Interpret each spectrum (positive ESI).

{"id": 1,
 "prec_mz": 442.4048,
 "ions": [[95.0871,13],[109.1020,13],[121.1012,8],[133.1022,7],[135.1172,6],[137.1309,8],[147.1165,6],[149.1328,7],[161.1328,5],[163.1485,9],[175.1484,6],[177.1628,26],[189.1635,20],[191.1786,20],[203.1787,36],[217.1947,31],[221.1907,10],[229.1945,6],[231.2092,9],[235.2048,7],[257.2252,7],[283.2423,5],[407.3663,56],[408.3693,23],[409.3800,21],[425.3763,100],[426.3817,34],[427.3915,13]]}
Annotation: Tentative composition C30H52NO+. This ion alone may not settle the call. Confidence 0.81. Eluted at 17.0 min.
Fragment ions: m/z 95.0871 C7H11+; m/z 109.1020 C8H13+; m/z 121.1012 C9H13+; m/z 133.1022 C10H13+; m/z 135.1172 C10H15+; m/z 137.1309 C10H17+; m/z 147.1165 C11H15+; m/z 149.1328 C11H17+; m/z 161.1328 C12H17+; m/z 163.1485 C12H19+; m/z 175.1484 C13H19+; m/z 177.1628 C13H21+; m/z 189.1635 C14H21+; m/z 191.1786 C14H23+; m/z 203.1787 C15H23+; m/z 217.1947 C16H25+; m/z 221.1907 C15H25O+; m/z 229.1945 C17H25+; m/z 231.2092 C17H27+; m/z 235.2048 C16H27O+; m/z 257.2252 C19H29+; m/z 283.2423 C21H31+; m/z 407.3663 C30H47+ (H2O + NH3 lost); m/z 425.3763 C30H49O+ (NH3 lost)

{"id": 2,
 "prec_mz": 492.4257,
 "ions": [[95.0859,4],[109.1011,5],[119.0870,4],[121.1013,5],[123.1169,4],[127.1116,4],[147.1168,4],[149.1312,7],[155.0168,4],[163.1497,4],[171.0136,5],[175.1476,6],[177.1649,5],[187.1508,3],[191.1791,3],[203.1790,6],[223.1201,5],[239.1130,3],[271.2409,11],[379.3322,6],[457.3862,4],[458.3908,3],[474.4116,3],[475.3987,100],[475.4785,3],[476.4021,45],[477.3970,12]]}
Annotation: Mass differences fit NH3 to 475.3987. Eluted at 17.1 min.

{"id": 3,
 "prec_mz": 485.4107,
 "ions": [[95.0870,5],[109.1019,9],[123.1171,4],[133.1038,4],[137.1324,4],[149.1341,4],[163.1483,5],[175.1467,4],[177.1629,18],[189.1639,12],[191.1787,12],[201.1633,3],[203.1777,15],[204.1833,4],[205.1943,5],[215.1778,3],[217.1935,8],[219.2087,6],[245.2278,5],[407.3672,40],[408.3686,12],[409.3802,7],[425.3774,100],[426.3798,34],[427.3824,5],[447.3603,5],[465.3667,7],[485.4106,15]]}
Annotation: Ranked ion formulas (unconfirmed): C31H53N2O2+ 0.47. Mass differences fit C6H6 to 407.3672. Fragments with one fitting formula: 109.1019 C8H13+, 95.0870 C7H11+. Eluted at 17.1 min.

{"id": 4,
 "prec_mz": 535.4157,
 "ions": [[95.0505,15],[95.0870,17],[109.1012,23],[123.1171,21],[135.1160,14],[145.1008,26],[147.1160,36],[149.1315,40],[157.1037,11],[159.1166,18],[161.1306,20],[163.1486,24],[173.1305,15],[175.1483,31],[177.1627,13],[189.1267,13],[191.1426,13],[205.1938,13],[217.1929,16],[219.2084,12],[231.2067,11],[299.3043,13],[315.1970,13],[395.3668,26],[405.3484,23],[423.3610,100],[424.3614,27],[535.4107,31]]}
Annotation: Ranked ion formulas (unconfirmed): C36H55O3+ 0.59. Assuming C36H55O3+: peaks explained: 423.3610 C30H47O+, 405.3484 C30H45+, 395.3668 C29H47+, 315.1970 C20H27O3+, 219.2084 C16H27+, 217.1929 C16H25+, 205.1938 C15H25+, 191.1426 C13H19O+, 189.1267 C13H17O+, 177.1627 C13H21+, 175.1483 C13H19+, 173.1305 C13H17+, 163.1486 C12H19+, 161.1306 C12H17+, 159.1166 C12H15+, 149.1315 C11H17+, 147.1160 C11H15+, 145.1008 C11H13+, 135.1160 C10H15+, 123.1171 C9H15+, 109.1012 C8H13+, 95.0870 C7H11+, 95.0505 C6H7O+. Eluted at 17.1 min.

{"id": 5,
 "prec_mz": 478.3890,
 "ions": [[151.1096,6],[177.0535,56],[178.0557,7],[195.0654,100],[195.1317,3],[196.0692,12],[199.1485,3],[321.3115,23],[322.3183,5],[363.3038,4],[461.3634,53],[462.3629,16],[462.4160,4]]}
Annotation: [M+NH4]+ of C29H48O4; a weak lead is nonadecyl (E)-3-(4-hydroxy-3-methoxyphenyl)prop-2-enoate, CCCCCCCCCCCCCCCCCCCOC(=O)C=Cc1ccc(O)c(OC)c1 or something close to it. Class: Cinnamic acids and derivatives. Confidence 0.52. Eluted at 17.2 min.
Structure candidates for C29H48O4 [M+NH4]+, most likely first: nonadecyl (E)-3-(4-hydroxy-3-methoxyphenyl)prop-2-enoate, CCCCCCCCCCCCCCCCCCCOC(=O)C=Cc1ccc(O)c(OC)c1 0.43; not listed 0.57
Fragment ions: m/z 151.1096 C10H15O+; m/z 177.0535 C10H9O3+; m/z 195.0654 C10H11O4+; m/z 321.3115 C22H41O+; m/z 363.3038 C27H39+; m/z 461.3634 C29H49O4+ (NH3 lost)

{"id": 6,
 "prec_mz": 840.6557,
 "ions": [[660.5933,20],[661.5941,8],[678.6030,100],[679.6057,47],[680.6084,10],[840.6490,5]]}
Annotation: Probably HexCer 42:3;O4, C48H89NO10, as [M+H]+. Confidence 0.81. Eluted at 17.2 min.
Fragment ions: m/z 660.5933 C42H78NO4+; m/z 678.6030 C42H80NO5+; m/z 840.6490 precursor

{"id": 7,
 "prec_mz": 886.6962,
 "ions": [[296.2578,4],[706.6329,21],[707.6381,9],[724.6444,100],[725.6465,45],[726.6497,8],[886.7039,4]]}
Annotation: Mass differences fit C6H10O5 to 724.6444, C6H12O6 to 706.6329. Eluted at 17.2 min.

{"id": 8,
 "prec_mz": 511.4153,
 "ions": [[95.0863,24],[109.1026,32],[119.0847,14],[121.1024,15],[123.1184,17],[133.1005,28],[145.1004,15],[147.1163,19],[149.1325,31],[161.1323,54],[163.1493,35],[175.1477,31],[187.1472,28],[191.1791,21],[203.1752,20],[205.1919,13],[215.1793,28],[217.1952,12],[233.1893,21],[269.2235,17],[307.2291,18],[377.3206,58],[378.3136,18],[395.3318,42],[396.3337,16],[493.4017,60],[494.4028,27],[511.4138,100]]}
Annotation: Tentative composition C34H55O3+. Confidence 0.84. Eluted at 17.2 min.
Fragment ions: m/z 95.0863 C7H11+; m/z 109.1026 C8H13+; m/z 119.0847 C9H11+; m/z 121.1024 C9H13+; m/z 123.1184 C9H15+; m/z 133.1005 C10H13+; m/z 145.1004 C11H13+; m/z 147.1163 C11H15+; m/z 149.1325 C11H17+; m/z 161.1323 C12H17+; m/z 163.1493 C12H19+; m/z 175.1477 C13H19+; m/z 187.1472 C14H19+; m/z 191.1791 C14H23+; m/z 215.1793 C16H23+; m/z 217.1952 C16H25+; m/z 233.1893 C16H25O+; m/z 269.2235 C20H29+; m/z 307.2291 C19H31O3+; m/z 377.3206 C28H41+; m/z 395.3318 C28H43O+; m/z 493.4017 C34H53O2+ (H2O lost); m/z 511.4138 precursor

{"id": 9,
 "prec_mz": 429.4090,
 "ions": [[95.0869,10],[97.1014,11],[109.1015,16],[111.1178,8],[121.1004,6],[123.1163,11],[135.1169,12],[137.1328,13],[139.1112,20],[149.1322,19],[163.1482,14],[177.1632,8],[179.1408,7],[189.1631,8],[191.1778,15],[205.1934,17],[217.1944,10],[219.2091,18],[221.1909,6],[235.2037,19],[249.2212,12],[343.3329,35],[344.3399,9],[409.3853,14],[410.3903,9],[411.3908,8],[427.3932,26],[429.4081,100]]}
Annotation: Tentative composition C30H53O+. This ion alone may not settle the call. Confidence 0.83. Eluted at 17.2 min.
Fragment ions: m/z 95.0869 C7H11+; m/z 97.1014 C7H13+; m/z 109.1015 C8H13+; m/z 111.1178 C8H15+; m/z 121.1004 C9H13+; m/z 123.1163 C9H15+; m/z 135.1169 C10H15+; m/z 137.1328 C10H17+; m/z 139.1112 C9H15O+; m/z 149.1322 C11H17+; m/z 163.1482 C12H19+; m/z 177.1632 C13H21+; m/z 179.1408 C12H19O+; m/z 189.1631 C14H21+; m/z 191.1778 C14H23+; m/z 205.1934 C15H25+; m/z 217.1944 C16H25+; m/z 219.2091 C16H27+; m/z 221.1909 C15H25O+; m/z 235.2037 C16H27O+; m/z 249.2212 C17H29O+; m/z 343.3329 C25H43+ (C5H10O lost); m/z 429.4081 precursor

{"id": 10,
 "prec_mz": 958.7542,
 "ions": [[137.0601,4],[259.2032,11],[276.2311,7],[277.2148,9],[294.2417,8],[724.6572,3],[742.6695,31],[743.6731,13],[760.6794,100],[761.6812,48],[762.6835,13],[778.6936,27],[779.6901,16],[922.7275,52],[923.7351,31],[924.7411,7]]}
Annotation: Mass differences fit 2 H2O to 922.7275, C6H12O6 to 778.6936. Eluted at 17.2 min.

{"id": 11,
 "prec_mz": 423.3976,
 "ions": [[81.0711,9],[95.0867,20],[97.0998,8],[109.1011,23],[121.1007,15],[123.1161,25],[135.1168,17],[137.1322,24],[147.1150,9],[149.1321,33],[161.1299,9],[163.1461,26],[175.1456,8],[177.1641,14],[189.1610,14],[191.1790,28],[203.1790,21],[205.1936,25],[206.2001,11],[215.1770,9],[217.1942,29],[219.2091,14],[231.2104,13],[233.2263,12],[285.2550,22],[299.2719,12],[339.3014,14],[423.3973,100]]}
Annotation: Tentative composition C31H51+. Confidence 0.80. Eluted at 17.2 min.
Fragment ions: m/z 81.0711 C6H9+; m/z 95.0867 C7H11+; m/z 97.0998 C7H13+; m/z 109.1011 C8H13+; m/z 121.1007 C9H13+; m/z 123.1161 C9H15+; m/z 135.1168 C10H15+; m/z 137.1322 C10H17+; m/z 147.1150 C11H15+; m/z 149.1321 C11H17+; m/z 163.1461 C12H19+; m/z 177.1641 C13H21+; m/z 191.1790 C14H23+; m/z 203.1790 C15H23+; m/z 205.1936 C15H25+; m/z 215.1770 C16H23+; m/z 217.1942 C16H25+; m/z 219.2091 C16H27+; m/z 231.2104 C17H27+; m/z 233.2263 C17H29+; m/z 285.2550 C21H33+; m/z 299.2719 C22H35+; m/z 339.3014 C25H39+ (C6H12 lost); m/z 423.3973 precursor

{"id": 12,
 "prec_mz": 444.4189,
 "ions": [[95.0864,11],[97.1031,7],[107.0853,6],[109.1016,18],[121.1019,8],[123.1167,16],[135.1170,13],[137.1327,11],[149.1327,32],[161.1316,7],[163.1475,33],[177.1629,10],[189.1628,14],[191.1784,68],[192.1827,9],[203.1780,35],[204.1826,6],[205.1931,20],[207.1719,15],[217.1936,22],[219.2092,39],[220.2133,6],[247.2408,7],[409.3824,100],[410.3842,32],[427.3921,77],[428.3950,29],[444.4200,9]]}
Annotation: The ion is C30H54NO+. A better scan would help confirm this. Confidence 0.92. Eluted at 17.2 min.
Fragment ions: m/z 95.0864 C7H11+; m/z 107.0853 C8H11+; m/z 109.1016 C8H13+; m/z 121.1019 C9H13+; m/z 123.1167 C9H15+; m/z 135.1170 C10H15+; m/z 137.1327 C10H17+; m/z 149.1327 C11H17+; m/z 161.1316 C12H17+; m/z 163.1475 C12H19+; m/z 177.1629 C13H21+; m/z 189.1628 C14H21+; m/z 191.1784 C14H23+; m/z 203.1780 C15H23+; m/z 205.1931 C15H25+; m/z 207.1719 C14H23O+; m/z 217.1936 C16H25+; m/z 219.2092 C16H27+; m/z 247.2408 C18H31+; m/z 409.3824 C30H49+ (H2O + NH3 lost); m/z 427.3921 C30H51O+ (NH3 lost); m/z 444.4200 precursor

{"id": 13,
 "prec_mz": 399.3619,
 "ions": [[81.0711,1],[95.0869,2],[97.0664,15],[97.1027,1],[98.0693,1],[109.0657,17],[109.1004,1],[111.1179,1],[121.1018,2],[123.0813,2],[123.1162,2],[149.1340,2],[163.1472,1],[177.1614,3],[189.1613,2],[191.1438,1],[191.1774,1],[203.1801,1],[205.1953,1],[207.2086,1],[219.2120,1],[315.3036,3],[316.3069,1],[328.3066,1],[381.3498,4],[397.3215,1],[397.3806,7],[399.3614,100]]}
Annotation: [M+H]+ of C28H46O; best candidate, uncertain: campest-4-en-3-one, CC(C)C(C)CCC(C)C1CCC2C3CCC4=CC(=O)CCC4(C)C3CCC12C. Class: Steroids and steroid derivatives. Confidence 0.55. Eluted at 17.3 min.
Structure candidates for C28H46O [M+H]+, most likely first: campest-4-en-3-one, CC(C)C(C)CCC(C)C1CCC2C3CCC4=CC(=O)CCC4(C)C3CCC12C 0.55; CCC(C)CCCC(C)C1CCC2C3CCC4=CC(=O)CCC4(C)C3CCC12C 0.03; not listed 0.42
Fragment ions: m/z 81.0711 C6H9+; m/z 95.0869 C7H11+; m/z 97.0664 C6H9O+; m/z 97.1027 C7H13+; m/z 109.0657 C7H9O+; m/z 109.1004 C8H13+; m/z 111.1179 C8H15+; m/z 121.1018 C9H13+; m/z 123.0813 C8H11O+; m/z 123.1162 C9H15+; m/z 149.1340 C11H17+; m/z 163.1472 C12H19+; m/z 177.1614 C13H21+; m/z 189.1613 C14H21+; m/z 191.1438 C13H19O+; m/z 191.1774 C14H23+; m/z 203.1801 C15H23+; m/z 205.1953 C15H25+; m/z 207.2086 C15H27+; m/z 219.2120 C16H27+; m/z 315.3036 C23H39+ (C5H8O lost); m/z 381.3498 C28H45+ (H2O lost); m/z 399.3614 precursor

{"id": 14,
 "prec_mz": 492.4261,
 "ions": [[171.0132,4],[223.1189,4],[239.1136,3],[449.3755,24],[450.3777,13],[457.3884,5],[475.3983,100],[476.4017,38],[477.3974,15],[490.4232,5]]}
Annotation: Ranked ion formulas (unconfirmed): C27H58NO6+ 0.85. Assuming C27H58NO6+: fragments: 475.3983 C27H55O6+, 457.3884 C27H53O5+, 450.3777 C24H52NO6+, 223.1189 C9H19O6+. Mass differences fit NH3 to 475.3983, C3H6 to 450.3777. Eluted at 17.3 min.

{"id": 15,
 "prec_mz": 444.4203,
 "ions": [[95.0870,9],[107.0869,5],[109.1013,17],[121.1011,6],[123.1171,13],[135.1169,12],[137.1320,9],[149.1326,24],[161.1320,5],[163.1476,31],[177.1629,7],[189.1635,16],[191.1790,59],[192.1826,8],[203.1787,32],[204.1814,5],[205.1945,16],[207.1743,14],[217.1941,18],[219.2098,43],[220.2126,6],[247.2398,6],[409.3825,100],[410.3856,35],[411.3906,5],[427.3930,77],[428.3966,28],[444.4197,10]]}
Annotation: Tentative composition C30H54NO+. A better scan would help confirm this. Confidence 0.90. Eluted at 17.3 min.
Fragment ions: m/z 95.0870 C7H11+; m/z 107.0869 C8H11+; m/z 109.1013 C8H13+; m/z 121.1011 C9H13+; m/z 123.1171 C9H15+; m/z 135.1169 C10H15+; m/z 137.1320 C10H17+; m/z 149.1326 C11H17+; m/z 161.1320 C12H17+; m/z 163.1476 C12H19+; m/z 177.1629 C13H21+; m/z 189.1635 C14H21+; m/z 191.1790 C14H23+; m/z 203.1787 C15H23+; m/z 205.1945 C15H25+; m/z 207.1743 C14H23O+; m/z 217.1941 C16H25+; m/z 219.2098 C16H27+; m/z 247.2398 C18H31+; m/z 409.3825 C30H49+ (H2O + NH3 lost); m/z 427.3930 C30H51O+ (NH3 lost); m/z 444.4197 precursor

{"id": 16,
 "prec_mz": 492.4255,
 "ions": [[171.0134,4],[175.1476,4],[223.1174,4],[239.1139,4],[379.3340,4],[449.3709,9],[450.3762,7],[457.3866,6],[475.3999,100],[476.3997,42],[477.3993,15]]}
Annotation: Mass differences fit NH3 to 475.3999. Eluted at 17.3 min.

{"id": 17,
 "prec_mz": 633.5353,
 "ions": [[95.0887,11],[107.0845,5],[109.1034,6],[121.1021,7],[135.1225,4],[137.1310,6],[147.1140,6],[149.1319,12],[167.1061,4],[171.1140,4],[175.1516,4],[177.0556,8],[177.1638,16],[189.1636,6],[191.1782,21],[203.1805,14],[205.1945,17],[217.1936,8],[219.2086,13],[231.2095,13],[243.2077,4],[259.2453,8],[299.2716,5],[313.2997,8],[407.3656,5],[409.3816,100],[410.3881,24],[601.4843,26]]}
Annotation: Ranked ion formulas (unconfirmed): C42H69N2O2+ 0.14. Fragments with one fitting formula: 121.1021 C9H13+. Eluted at 17.3 min.

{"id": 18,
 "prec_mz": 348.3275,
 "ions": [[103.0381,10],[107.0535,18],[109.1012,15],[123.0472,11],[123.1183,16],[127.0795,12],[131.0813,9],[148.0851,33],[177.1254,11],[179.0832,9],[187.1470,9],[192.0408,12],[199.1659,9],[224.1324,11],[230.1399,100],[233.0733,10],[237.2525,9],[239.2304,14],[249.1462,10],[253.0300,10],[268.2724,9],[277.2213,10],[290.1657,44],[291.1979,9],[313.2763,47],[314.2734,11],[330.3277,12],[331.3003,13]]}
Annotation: Mass differences fit NH3 to 331.3003. Fragments with one fitting formula: 123.1183 C9H15+, 103.0381 C4H7O3+. Eluted at 17.4 min.

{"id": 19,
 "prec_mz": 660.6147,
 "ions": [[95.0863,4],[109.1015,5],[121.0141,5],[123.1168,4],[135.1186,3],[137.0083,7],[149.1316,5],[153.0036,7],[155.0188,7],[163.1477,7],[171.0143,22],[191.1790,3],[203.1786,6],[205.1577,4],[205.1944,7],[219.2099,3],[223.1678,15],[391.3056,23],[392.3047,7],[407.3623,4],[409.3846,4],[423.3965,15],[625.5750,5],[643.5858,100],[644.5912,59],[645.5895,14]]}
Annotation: Ranked ion formulas (unconfirmed): C39H82NO6+ 0.89. Assuming C39H82NO6+: peaks explained: 643.5858 C39H79O6+, 625.5750 C39H77O5+, 391.3056 C21H43O6+, 223.1678 C14H23O2+, 205.1944 C15H25+, 205.1577 C14H21O+, 203.1786 C15H23+, 163.1477 C12H19+, 149.1316 C11H17+, 137.0083 C3H5O6+, 121.0141 C3H5O5+, 109.1015 C8H13+, 95.0863 C7H11+. Mass differences fit NH3 to 643.5858. Eluted at 17.4 min.

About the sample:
Mass spectrometer: Maxis II q-TOF
Study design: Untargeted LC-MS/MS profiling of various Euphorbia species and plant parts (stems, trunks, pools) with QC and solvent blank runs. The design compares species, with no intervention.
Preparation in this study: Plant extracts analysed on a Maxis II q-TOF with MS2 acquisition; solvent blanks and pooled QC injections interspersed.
Run type: pooled QC
Data set: Various plant parts
Tags: Euphorbia, LC-MS
Accession: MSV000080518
